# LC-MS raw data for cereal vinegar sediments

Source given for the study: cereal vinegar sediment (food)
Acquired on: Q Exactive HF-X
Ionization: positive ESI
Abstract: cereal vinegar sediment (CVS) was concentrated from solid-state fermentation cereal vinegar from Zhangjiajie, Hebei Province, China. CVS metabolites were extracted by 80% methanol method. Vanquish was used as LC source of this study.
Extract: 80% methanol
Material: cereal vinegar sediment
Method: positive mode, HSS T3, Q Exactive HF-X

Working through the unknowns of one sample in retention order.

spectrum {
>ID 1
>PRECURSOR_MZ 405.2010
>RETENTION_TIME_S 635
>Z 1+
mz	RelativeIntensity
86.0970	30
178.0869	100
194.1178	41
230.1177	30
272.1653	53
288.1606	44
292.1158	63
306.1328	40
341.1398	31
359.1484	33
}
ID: Low-mass fragments fit 86.0970 C5H12N+. Possible markers: 86.0970 (leucine or isoleucine immonium). No confident formula. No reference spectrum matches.

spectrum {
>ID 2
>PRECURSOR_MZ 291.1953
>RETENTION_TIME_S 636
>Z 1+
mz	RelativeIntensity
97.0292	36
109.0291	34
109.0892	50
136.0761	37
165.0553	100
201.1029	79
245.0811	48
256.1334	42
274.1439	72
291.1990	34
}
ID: Best ion formula, uncertain: C18H27O3+. A better scan would help confirm this. Much of the strong signal is not assigned to this ion.

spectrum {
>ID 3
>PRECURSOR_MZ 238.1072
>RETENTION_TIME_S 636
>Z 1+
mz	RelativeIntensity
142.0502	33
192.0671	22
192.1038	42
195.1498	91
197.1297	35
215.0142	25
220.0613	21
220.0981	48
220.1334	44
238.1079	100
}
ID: Best ion formula, uncertain: C12H16NO4+.

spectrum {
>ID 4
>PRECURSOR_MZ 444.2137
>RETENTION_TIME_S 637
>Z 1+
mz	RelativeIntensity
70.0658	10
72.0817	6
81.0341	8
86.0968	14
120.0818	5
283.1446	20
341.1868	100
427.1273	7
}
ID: Low-mass fragments fit 86.0968 C5H12N+, 81.0341 C5H5O+, 70.0658 C4H8N+. No confident formula. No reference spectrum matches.

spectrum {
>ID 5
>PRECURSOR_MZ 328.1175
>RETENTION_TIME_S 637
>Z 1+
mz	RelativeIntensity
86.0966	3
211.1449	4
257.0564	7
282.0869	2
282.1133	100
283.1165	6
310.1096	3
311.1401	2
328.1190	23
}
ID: Best ion formula, uncertain: C18H18NO5+.
Peak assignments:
282.1133 C17H16NO3+ (loss of CH2O2)
328.1190 C18H18NO5+ (precursor)

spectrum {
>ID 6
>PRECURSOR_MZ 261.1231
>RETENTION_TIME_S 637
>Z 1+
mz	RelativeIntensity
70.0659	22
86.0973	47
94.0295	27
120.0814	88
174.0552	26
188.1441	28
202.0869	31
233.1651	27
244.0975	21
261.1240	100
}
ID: Composition C14H17N2O3+; not identified further. Likely class: Carboxylic acids and derivatives. A better scan would help confirm this.
Peak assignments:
70.0659 C4H8N+ (loss of C10H9NO3)
86.0973 C5H12N+ (loss of C9H5NO3)
94.0295 C5H4NO+ (loss of C9H13NO2)
120.0814 C8H10N+ (loss of C6H7NO3)
174.0552 C10H8NO2+ (loss of C4H9NO)
202.0869 C12H12NO2+ (loss of C2H5NO)
244.0975 C14H14NO3+ (loss of NH3)
261.1240 C14H17N2O3+ (precursor)

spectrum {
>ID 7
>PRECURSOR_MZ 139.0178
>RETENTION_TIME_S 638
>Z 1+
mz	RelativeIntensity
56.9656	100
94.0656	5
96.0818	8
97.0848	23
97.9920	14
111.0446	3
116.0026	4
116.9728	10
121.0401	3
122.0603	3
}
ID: Likely calcium adduct ion: CaC4H7N2O+.

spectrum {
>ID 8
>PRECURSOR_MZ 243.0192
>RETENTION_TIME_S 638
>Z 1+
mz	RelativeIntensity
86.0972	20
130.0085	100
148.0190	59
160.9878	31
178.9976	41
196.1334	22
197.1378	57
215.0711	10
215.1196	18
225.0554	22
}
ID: No confident formula. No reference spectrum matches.

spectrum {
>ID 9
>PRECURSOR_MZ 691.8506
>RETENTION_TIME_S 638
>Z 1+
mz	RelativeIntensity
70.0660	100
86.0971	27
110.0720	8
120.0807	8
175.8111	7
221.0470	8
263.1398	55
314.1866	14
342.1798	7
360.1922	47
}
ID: Low-mass fragments fit 110.0720 C5H8N3+, 86.0971 C5H12N+, 70.0660 C4H8N+. Possible markers: 86.0971 (leucine or isoleucine immonium), 70.0660 (proline immonium). No confident formula. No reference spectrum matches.

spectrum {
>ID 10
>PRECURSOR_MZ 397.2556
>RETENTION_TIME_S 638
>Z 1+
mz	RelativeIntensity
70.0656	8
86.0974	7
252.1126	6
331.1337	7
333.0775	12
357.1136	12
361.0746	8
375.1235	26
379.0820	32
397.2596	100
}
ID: Low-mass fragments fit 70.0656 C4H8N+. Possible markers: 70.0656 (proline immonium). No confident formula. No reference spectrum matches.

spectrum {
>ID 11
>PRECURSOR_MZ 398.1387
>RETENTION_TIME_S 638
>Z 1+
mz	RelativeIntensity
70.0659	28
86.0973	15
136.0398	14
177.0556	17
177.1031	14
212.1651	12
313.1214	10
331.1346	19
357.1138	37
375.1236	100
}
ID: Low-mass fragments fit 86.0973 C5H12N+, 70.0659 C4H8N+. Possible markers: 86.0973 (leucine or isoleucine immonium), 70.0659 (proline immonium). No confident formula. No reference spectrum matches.

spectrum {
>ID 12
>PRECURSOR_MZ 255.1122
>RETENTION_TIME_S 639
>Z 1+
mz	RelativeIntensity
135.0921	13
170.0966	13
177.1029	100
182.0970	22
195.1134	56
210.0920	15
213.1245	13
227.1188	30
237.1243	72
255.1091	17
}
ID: Mass differences fit CO to 227.1188, CH3NO to 210.0920. Low-mass fragments fit 135.0921 C8H11N2+. No confident formula. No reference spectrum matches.

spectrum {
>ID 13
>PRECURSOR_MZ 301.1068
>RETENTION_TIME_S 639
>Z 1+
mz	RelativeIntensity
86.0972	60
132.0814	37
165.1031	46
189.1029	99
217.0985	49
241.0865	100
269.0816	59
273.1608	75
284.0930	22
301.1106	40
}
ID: Mass differences fit CH4O to 269.0816, C2H4O2 to 241.0865. Low-mass fragments fit 165.1031 C9H13N2O+, 132.0814 C9H10N+, 86.0972 C5H12N+. Possible markers: 86.0972 (leucine or isoleucine immonium). No confident formula. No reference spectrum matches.

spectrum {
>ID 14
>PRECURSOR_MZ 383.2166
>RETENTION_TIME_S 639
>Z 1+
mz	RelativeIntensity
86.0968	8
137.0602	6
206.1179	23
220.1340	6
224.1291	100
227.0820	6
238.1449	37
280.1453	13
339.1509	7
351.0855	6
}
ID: Low-mass fragments fit 86.0968 C5H12N+. No confident formula. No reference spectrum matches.

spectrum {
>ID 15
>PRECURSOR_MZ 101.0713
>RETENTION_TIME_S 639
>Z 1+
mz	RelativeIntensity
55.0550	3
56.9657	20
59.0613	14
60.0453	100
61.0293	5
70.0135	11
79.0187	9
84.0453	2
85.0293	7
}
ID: Best ion formula, uncertain: C4H9N2O+. A better scan would help confirm this.
Peak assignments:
59.0613 C2H7N2+ (loss of C2H2O)
60.0453 C2H6NO+ (loss of C2H3N)

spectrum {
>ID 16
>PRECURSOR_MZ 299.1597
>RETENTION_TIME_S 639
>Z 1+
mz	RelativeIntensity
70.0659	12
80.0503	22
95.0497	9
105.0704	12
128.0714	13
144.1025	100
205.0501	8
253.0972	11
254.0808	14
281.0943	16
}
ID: Low-mass fragments fit 144.1025 C7H14NO2+, 128.0714 C6H10NO2+, 105.0704 C8H9+, 95.0497 C6H7O+, 80.0503 C5H6N+, 70.0659 C4H8N+. Ranked ion formulas (unconfirmed): C14H23N2O5+, score 0.38. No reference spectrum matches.

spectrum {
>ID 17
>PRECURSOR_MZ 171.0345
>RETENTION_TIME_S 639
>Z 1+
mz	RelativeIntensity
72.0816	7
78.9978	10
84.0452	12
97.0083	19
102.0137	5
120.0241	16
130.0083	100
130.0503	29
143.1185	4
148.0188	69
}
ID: Low-mass fragments fit 84.0452 C4H6NO+. No confident formula. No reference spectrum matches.

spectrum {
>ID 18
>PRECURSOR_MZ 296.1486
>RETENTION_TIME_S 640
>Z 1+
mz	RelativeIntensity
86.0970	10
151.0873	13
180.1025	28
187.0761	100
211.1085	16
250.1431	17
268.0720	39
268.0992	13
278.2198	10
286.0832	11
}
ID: Low-mass fragments fit 151.0873 C8H11N2O+, 86.0970 C5H12N+. No confident formula. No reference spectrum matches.

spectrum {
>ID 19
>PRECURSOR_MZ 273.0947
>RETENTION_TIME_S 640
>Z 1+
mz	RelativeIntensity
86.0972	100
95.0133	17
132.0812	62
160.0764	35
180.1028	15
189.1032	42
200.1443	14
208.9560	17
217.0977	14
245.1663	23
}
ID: Best ion formula, uncertain: C15H14NO4+. What was isolated is the M+1 isotope of that ion.

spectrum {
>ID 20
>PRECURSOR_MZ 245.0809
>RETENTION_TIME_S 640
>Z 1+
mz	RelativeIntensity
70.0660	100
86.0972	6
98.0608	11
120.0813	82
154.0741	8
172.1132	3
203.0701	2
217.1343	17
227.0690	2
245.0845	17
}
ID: Low-mass fragments fit 98.0608 C5H8NO+, 86.0972 C5H12N+, 70.0660 C4H8N+. Possible markers: 70.0660 (proline immonium). No confident formula. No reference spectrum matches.

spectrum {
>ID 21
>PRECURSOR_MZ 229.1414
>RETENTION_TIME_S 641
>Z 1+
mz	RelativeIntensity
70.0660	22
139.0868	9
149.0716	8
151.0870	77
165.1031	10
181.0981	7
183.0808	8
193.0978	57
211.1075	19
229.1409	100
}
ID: Low-mass fragments fit 70.0660 C4H8N+. Possible markers: 70.0660 (proline immonium). No confident formula. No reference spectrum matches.

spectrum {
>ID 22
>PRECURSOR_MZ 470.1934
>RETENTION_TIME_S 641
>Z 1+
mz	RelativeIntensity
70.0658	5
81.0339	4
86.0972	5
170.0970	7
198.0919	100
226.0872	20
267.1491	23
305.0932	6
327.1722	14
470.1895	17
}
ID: Low-mass fragments fit 170.0970 C12H12N+, 86.0972 C5H12N+, 70.0658 C4H8N+. No confident formula. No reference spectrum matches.

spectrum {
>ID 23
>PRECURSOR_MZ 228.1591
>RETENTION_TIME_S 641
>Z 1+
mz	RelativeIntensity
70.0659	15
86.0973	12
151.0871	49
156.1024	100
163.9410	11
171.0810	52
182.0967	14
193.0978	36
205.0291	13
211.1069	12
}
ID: Likely formula C12H21NO3 ([M+H]+, ion C12H22NO3+).

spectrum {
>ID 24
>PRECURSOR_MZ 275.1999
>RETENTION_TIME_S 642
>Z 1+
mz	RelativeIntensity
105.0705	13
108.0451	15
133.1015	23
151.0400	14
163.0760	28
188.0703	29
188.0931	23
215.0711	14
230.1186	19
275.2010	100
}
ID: Low-mass fragments fit 133.1015 C10H13+, 105.0705 C8H9+. No confident formula. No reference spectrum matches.

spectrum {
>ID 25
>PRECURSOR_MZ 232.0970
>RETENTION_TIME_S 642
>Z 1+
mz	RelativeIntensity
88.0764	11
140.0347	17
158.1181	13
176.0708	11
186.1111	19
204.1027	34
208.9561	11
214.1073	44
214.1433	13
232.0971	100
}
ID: Best ion formula, uncertain: C13H14NO3+.

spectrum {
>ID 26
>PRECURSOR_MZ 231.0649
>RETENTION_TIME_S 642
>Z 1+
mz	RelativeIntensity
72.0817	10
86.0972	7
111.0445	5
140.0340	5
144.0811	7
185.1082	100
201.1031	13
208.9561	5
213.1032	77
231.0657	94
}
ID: Composition C13H11O4+; not identified further. This ion alone may not settle the call.

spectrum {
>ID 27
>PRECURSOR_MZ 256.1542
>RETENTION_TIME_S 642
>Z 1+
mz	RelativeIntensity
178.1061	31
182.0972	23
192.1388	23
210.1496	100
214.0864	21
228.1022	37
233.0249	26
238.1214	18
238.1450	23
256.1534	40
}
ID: Best ion formula, uncertain: C13H22NO4+.

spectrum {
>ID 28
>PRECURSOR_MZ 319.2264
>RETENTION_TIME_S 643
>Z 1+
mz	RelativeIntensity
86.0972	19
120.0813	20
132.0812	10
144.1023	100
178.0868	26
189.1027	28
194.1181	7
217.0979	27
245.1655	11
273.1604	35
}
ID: Low-mass fragments fit 86.0972 C5H12N+. Possible markers: 86.0972 (leucine or isoleucine immonium). No confident formula. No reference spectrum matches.

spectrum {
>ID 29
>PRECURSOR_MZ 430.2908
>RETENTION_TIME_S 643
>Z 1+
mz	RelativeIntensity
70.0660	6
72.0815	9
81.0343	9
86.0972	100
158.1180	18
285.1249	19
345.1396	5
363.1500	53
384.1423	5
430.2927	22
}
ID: Likely formula C21H39N3O6 ([M+H]+, ion C21H40N3O6+). This ion alone may not settle the call.
Peak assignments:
70.0660 C4H8N+
72.0815 C4H10N+
81.0343 C5H5O+
86.0972 C5H12N+
158.1180 C8H16NO2+
430.2927 C21H40N3O6+ (precursor)

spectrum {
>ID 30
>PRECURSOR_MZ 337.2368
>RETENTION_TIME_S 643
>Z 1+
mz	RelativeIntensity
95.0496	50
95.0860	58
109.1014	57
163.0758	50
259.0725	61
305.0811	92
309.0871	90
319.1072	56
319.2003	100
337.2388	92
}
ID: Low-mass fragments fit 109.1014 C8H13+, 95.0860 C7H11+, 95.0496 C6H7O+. No confident formula. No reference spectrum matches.
